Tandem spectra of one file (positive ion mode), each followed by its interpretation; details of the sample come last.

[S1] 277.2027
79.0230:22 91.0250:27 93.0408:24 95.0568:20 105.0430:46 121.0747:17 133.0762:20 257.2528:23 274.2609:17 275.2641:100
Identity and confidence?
By mass alone: 133.0762 C8H9N2+. tR 251 s.

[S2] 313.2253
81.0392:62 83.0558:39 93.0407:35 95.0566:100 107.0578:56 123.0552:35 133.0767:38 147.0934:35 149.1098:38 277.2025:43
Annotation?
Neutral losses: 2 H2O to 277.2025. tR 277 s.

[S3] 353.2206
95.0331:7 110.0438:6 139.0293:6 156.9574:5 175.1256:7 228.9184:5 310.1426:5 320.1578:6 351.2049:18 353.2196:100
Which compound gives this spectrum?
Ion formula probably C20H30N2NaO2+. This scan alone may not settle the call. tR 240 s.

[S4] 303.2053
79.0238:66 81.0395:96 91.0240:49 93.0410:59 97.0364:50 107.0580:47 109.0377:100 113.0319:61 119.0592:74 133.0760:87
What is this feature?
By mass alone: 133.0760 C8H9N2+. tR 234 s.

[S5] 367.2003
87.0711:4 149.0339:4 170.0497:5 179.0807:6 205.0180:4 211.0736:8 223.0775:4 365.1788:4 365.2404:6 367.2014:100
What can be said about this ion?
Ion formula probably C20H28N2NaO3+. This scan alone may not settle the call. tR 207 s.

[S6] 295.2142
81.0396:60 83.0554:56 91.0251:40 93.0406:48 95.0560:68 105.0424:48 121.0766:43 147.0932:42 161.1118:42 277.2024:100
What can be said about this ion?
Neutral losses: H2O to 277.2024. tR 247 s.

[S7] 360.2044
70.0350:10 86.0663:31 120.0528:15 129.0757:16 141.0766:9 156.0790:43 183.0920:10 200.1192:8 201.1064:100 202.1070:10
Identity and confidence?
By mass alone: 141.0766 C5H9N4O+. tR 167 s.

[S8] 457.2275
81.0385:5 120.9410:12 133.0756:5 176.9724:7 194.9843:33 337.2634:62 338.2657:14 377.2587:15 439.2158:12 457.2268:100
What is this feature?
Neutral losses: H2O to 439.2158, HPO3 to 377.2587. By mass alone: 133.0756 C8H9N2+. tR 305 s.

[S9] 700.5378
245.2106:21[C14H29O3+] 258.2269:15 262.2386:100[C14H32NO3+] 263.2400:22 354.2869:13 502.4583:28 503.4621:14[C37H59+ loss of C2H15NO9] 520.4648:22[C37H60O+•] 599.5029:28 682.5299:12
What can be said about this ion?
A weak lead: HexCer 33:2;O3, C39H73NO9, [M+H]+. tR 402 s.

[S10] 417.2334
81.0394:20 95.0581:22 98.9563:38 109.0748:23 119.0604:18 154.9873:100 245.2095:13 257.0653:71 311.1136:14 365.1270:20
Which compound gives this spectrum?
By mass alone: 119.0604 C7H7N2+. tR 306 s.

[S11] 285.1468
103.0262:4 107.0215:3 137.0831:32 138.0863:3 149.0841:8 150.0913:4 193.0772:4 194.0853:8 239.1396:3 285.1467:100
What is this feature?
By mass alone: 150.0913 C9H12NO+. tR 174 s.

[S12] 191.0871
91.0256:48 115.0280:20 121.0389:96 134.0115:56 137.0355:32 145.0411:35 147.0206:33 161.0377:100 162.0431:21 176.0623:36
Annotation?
No annotation. tR 200 s.

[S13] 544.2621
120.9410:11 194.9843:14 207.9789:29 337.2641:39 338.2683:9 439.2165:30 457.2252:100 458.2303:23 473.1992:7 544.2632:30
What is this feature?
Formula candidates: C30H37F3N3OS+ (89% of fragment height). tR 285 s.

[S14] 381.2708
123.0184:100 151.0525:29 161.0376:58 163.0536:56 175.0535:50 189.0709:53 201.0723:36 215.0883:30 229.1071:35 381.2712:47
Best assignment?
By mass alone: 123.0184 C5H3N2O2+. tR 330 s.

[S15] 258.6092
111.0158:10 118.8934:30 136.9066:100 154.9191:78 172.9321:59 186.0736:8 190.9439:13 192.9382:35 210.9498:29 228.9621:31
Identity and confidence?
Reads as inorganic or metal-containing ion. tR 290 s.

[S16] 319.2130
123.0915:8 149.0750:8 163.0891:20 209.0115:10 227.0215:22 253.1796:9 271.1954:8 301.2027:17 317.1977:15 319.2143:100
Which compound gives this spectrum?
Neutral losses: H2O to 301.2027. By mass alone: 123.0915 C7H11N2+. tR 287 s.

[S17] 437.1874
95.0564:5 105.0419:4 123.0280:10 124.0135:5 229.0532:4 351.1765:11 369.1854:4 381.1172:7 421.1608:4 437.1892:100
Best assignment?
Unassigned. tR 275 s.

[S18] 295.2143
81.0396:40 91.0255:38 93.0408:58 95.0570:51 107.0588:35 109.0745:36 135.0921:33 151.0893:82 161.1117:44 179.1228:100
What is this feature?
By mass alone: 135.0921 C8H11N2+. tR 309 s.

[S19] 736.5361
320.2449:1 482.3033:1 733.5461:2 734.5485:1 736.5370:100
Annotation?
Ion formula probably C40H75NNaO9+. Another ion of the same compound would help confirm this. tR 413 s.

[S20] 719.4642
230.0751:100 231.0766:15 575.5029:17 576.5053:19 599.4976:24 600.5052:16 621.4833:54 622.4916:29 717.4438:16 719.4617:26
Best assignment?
The ion is C39H69NaO8P+. This scan alone may not settle the call. tR 406 s.

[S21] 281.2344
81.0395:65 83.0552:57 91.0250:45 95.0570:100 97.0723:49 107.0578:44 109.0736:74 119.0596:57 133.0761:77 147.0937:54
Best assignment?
Unknown. tR 361 s.

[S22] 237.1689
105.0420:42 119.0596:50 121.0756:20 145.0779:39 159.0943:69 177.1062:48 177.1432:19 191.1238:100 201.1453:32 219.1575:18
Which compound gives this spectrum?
Neutral losses: H2O to 219.1575. By mass alone: 121.0756 C7H9N2+, 119.0596 C7H7N2+. tR 273 s.

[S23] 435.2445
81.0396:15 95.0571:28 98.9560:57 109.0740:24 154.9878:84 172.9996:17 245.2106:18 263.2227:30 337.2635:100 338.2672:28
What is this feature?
Unknown. tR 304 s.

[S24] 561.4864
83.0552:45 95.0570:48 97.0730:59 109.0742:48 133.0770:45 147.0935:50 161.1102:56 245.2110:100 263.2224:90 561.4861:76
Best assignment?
Not annotated. tR 361 s.

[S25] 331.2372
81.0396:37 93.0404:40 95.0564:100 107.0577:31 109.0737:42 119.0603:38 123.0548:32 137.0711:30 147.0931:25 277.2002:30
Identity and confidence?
By mass alone: 137.0711 C7H9N2O+, 119.0603 C7H7N2+. tR 251 s.

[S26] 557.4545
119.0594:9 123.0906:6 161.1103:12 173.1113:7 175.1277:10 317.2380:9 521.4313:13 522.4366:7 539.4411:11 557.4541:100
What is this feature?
Neutral losses: H2O to 539.4411, 2 H2O to 521.4313. tR 303 s.

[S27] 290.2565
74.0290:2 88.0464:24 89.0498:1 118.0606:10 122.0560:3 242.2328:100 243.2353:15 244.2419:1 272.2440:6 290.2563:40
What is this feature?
No confident match or formula. tR 255 s.

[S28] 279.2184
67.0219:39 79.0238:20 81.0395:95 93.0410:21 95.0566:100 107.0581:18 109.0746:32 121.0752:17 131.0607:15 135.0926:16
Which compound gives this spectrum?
By mass alone: 121.0752 C7H9N2+. tR 302 s.

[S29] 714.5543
245.2110:14[C14H29O3+] 262.2387:100[C14H32NO3+] 263.2410:18 272.2448:21 276.2553:38 280.2509:10 368.3063:13[C26H40O+•] 516.4735:34 517.4786:13 534.4846:19
Best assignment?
A weak lead: HexCer 34:2;O3, C40H75NO9, [M+H]+. tR 413 s.

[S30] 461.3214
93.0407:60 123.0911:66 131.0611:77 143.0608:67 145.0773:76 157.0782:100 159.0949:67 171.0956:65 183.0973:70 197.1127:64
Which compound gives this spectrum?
By mass alone: 143.0608 C9H7N2+, 123.0911 C7H11N2+. tR 232 s.

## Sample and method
Sample origin: Lactarius fallax
Mass spectrometer: impact HD
Extract: methanol
Material: mushroom fruiting body tissue
Setting: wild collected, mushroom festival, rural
Project: Mount Pisgah Mushrooms 2019 Samples
Repository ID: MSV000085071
